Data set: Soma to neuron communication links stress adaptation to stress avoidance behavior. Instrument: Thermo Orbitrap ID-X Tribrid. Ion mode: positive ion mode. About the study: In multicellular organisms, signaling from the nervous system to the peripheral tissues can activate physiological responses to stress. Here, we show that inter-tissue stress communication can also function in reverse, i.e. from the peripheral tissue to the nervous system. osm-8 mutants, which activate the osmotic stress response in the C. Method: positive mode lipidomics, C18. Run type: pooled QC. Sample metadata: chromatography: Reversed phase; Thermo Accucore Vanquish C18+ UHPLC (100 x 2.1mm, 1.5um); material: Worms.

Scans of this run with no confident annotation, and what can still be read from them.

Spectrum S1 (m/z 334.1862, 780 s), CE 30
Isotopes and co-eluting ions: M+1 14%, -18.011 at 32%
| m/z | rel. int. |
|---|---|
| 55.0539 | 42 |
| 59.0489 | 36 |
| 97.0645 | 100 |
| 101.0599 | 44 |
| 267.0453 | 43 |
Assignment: Ion formula probably C15H28NO7+. A better scan would help confirm this.
Annotated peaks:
  m/z 55.0539 C4H7+
  m/z 59.0489 C3H7O+
  m/z 97.0645 C6H9O+
  m/z 101.0599 C5H9O2+

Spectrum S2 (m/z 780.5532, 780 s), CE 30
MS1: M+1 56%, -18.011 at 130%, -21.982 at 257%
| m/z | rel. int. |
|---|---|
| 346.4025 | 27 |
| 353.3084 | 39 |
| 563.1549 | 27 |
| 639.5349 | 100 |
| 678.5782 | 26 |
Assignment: Ion formula C42H80NNaO8P+; adduct and structure open. This ion alone may not settle the call.

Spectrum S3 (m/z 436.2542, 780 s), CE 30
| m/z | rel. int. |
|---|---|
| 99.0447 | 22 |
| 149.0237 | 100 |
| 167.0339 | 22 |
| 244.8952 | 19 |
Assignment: Ion formula probably C20H38NO9+. This ion alone may not settle the call. The spectrum may be mixed.
Annotated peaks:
  m/z 99.0447 C5H7O2+
  m/z 149.0237 C8H5O3+
  m/z 167.0339 C8H7O4+

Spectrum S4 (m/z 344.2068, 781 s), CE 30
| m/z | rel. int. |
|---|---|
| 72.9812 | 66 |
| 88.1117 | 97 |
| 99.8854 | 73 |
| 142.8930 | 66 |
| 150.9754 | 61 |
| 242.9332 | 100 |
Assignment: Ion formula probably C17H30NO6+. This ion alone may not settle the call. Some main peaks are unassigned, so the spectrum may be mixed. The spectrum may be mixed.

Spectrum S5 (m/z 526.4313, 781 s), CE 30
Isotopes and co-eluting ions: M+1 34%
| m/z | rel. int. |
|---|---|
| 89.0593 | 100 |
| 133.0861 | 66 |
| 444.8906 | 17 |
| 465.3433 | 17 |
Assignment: Likely formula C27H56O8 ([M+NH4]+, ion C27H60NO8+). A better scan would help confirm this.
Possible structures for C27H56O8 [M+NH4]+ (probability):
  CCCCCCCCCCCCCOCCOCCOCCOCCOCCOCCOCCO: 21%
  CCCCCCCCCCCC(C)OCCOCCOCCOCCOCCOCCOCCO (in silico): 5%
  something else: 74%

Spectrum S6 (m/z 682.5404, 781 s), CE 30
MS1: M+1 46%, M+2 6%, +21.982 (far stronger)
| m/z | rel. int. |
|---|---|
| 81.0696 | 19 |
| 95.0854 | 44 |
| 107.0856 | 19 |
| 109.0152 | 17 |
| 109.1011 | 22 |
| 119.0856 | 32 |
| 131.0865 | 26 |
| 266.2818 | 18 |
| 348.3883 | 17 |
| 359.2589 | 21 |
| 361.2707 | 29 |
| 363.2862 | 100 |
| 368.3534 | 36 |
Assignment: Ion formula C43H72NO5+; adduct and structure open.

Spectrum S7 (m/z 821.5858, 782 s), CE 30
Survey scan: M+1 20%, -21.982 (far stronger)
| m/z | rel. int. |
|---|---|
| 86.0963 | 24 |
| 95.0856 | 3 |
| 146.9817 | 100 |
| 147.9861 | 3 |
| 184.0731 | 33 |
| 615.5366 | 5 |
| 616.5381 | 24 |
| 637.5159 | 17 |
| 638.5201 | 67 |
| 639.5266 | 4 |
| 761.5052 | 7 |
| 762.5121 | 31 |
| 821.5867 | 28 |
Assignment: Ion formula probably C47H83NO8P+. The selected precursor is its M+1 isotope peak.

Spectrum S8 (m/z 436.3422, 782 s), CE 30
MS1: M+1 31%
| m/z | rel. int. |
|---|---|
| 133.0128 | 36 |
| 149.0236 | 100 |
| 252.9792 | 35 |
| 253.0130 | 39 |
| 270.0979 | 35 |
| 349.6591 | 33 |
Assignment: Ion formula probably C26H46NO4+. A better scan would help confirm this. Some main peaks are unassigned, so the spectrum may be mixed.

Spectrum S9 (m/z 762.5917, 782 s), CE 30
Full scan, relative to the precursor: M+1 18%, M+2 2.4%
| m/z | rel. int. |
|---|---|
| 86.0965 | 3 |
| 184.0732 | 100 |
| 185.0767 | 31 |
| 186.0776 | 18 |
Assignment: Likely the lipid PC 34:1 (C42H82NO8P, [M+H]+). The selected precursor is its M+2 isotope peak.

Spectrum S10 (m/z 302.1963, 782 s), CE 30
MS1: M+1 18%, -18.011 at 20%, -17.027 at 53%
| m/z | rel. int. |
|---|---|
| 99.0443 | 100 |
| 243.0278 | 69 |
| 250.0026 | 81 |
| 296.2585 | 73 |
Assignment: Ion formula probably C15H28NO5+. Some main peaks are unassigned, so the spectrum may be mixed.

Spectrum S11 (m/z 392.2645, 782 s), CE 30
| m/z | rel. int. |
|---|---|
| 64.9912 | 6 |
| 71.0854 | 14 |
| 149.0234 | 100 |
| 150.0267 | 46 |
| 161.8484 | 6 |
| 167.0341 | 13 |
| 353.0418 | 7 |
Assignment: Ion formula probably C19H38NO7+. This spectrum alone may not be enough to confirm it. The spectrum may be mixed.
Annotated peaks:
  m/z 71.0854 C5H11+
  m/z 149.0234 C8H5O3+
  m/z 167.0341 C8H7O4+

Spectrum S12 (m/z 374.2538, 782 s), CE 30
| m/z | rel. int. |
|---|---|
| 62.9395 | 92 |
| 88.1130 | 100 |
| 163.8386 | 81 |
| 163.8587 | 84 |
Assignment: Ion formula probably C19H36NO6+. A better scan would help confirm this. Some main peaks are unassigned, so the spectrum may be mixed. The spectrum may be mixed.

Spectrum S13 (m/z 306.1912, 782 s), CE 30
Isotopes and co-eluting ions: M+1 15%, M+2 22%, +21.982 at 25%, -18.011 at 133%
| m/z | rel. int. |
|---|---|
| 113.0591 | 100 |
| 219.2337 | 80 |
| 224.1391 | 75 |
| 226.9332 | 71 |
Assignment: Ion formula probably C14H28NO6+. This ion alone may not settle the call.

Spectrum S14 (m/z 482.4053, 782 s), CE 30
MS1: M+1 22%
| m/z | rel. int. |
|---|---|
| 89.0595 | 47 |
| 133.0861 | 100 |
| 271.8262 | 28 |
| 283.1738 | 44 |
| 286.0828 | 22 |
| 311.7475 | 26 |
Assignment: Likely formula C25H52O7 ([M+NH4]+, ion C25H56NO7+). Likely class: Organooxygen compounds. A better scan would help confirm this.
Annotated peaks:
  m/z 283.1738 C12H27O7+
Possible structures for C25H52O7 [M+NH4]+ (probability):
  CCCCCCCCCCCCCOCCOCCOCCOCCOCCOCCO: 30%
  CCCCCCCCCCCC(C)OCCOCCOCCOCCOCCOCCO (in silico): 4%
  CC(C)CCCCCCCCCCOCCOCCOCCOCCOCCOCCO: 3%
  something else: 63%

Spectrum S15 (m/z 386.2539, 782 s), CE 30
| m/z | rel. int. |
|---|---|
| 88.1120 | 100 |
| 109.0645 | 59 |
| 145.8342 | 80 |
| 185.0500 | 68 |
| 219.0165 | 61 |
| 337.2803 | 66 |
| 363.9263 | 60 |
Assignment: Ion formula probably C20H36NO6+. Some main peaks are unassigned, so the spectrum may be mixed. The spectrum may be mixed.

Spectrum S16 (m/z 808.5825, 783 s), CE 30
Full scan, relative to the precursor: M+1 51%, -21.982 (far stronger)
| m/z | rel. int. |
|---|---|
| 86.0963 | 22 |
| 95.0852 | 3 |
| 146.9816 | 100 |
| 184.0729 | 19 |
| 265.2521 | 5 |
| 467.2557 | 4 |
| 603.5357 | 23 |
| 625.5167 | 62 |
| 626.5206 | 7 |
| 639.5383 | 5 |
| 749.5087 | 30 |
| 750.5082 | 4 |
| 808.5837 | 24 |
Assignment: Likely formula C44H84NO8P ([M+Na]+, ion C44H84NNaO8P+). Likely class: Glycerophospholipids.
Annotated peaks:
  m/z 86.0963 C5H12N+
  m/z 146.9816 C2H5NaO4P+
  m/z 265.2521 C18H33O+
  m/z 749.5087 C41H75NaO8P+
  m/z 808.5837 C44H84NNaO8P+ precursor

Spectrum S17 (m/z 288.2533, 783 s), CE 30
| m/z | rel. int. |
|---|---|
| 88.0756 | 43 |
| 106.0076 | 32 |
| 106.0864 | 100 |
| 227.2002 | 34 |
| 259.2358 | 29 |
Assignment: Tentatively Lauryl diethanolamide, CCCCCCCCCCCC(=O)N(CCO)CCO or a related isomer (C16H33NO3, [M+H]+). The spectrum may be mixed.
Annotated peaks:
  m/z 88.0756 C4H10NO+
  m/z 106.0864 C4H12NO2+
  m/z 227.2002 C14H27O2+
Possible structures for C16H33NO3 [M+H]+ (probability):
  Lauryl diethanolamide, CCCCCCCCCCCC(=O)N(CCO)CCO: 32%
  something else: 68%

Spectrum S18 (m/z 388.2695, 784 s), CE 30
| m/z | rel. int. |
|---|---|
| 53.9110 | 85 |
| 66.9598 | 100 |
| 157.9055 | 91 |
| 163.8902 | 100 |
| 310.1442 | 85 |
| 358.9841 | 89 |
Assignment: Ion formula probably C20H38NO6+. This ion alone may not settle the call. Some main peaks are unassigned, so the spectrum may be mixed. The spectrum may be mixed.

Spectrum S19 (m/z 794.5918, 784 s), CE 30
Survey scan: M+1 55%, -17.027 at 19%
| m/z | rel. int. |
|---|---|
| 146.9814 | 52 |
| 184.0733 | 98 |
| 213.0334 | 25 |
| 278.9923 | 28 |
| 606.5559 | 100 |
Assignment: Ion formula probably C42H85NO10P+. A better scan would help confirm this.
Annotated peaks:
  m/z 184.0733 C5H15NO4P+
  m/z 606.5559 C35H77NO4P+

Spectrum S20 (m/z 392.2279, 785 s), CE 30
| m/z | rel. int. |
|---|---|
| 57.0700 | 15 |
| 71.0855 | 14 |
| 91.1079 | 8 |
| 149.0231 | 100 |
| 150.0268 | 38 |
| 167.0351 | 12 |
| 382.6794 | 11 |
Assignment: Ion formula probably C18H34NO8+. This spectrum alone may not be enough to confirm it. The spectrum may be mixed.
Annotated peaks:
  m/z 57.0700 C4H9+
  m/z 71.0855 C5H11+
  m/z 149.0231 C8H5O3+

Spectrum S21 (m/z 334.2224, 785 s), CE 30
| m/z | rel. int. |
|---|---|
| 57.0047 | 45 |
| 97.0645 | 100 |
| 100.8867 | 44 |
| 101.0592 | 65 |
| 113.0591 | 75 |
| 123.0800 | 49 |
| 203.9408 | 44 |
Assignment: Ion formula probably C16H32NO6+. The spectrum may be mixed.
Annotated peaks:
  m/z 97.0645 C6H9O+
  m/z 101.0592 C5H9O2+
  m/z 113.0591 C6H9O2+
  m/z 123.0800 C8H11O+
Possible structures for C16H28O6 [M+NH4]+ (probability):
  CCCCOC1C(C2COC(C)(C)O2)OC2OC(C)(C)OC21: 39%
  something else: 61%

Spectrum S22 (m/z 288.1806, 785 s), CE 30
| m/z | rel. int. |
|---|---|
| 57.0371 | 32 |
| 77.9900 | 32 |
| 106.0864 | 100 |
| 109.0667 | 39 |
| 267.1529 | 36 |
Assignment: Ion formula C14H26NO5+; adduct and structure open. A better scan would help confirm this. Some main peaks are unassigned, so the spectrum may be mixed. The spectrum may be mixed.

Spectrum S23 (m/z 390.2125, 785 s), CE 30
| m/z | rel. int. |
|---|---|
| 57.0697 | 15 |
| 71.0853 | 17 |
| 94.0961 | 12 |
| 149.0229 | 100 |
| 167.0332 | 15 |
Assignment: By mass alone: 71.0853 C5H11+, 57.0697 C4H9+. No confident formula. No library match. The spectrum may be mixed.

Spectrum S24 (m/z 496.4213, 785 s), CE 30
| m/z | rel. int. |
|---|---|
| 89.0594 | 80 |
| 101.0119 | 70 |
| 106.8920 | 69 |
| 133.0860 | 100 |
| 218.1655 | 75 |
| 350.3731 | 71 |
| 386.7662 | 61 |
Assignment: Ion formula C26H58NO7+; adduct and structure open. A better scan would help confirm this.

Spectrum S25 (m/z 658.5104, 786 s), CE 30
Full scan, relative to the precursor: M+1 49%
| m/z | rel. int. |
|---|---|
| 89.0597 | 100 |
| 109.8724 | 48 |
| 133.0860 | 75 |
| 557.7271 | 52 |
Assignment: Likely formula C33H68O11 ([M+NH4]+, ion C33H72NO11+).
Annotated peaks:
  m/z 89.0597 C4H9O2+
  m/z 133.0860 C6H13O3+
Possible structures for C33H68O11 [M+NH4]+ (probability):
  C13-Alcohol-10-ethoxylate, CCCCCCCCCCCCCOCCOCCOCCOCCOCCOCCOCCOCCOCCOCCO: 18%
  something else: 82%

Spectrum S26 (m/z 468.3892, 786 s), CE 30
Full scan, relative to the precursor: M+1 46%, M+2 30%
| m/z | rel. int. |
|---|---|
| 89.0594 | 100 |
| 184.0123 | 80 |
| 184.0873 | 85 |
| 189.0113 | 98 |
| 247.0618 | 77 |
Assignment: Ion formula probably C24H54NO7+. A better scan would help confirm this.

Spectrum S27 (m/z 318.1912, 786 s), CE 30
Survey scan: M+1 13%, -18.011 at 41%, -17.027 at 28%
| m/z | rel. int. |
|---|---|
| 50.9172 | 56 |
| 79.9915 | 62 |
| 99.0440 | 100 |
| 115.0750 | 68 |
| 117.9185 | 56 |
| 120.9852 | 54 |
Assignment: Ion formula probably C15H28NO6+. A better scan would help confirm this. Some main peaks are unassigned, so the spectrum may be mixed.

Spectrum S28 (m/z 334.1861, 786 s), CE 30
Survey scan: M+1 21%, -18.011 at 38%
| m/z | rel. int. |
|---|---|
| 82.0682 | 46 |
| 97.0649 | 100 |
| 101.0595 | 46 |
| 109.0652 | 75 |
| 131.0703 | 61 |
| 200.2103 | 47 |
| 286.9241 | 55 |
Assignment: Ion formula probably C15H28NO7+. A better scan would help confirm this.
Annotated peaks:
  m/z 97.0649 C6H9O+
  m/z 101.0595 C5H9O2+
  m/z 109.0652 C7H9O+
  m/z 131.0703 C6H11O3+

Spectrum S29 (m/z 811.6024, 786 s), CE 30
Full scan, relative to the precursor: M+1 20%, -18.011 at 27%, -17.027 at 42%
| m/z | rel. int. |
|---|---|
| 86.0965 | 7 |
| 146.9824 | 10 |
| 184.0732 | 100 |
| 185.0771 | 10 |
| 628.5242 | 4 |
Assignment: [M+H]+ of PC 38:4, C46H84NO8P. The selected precursor is its M+1 isotope peak.
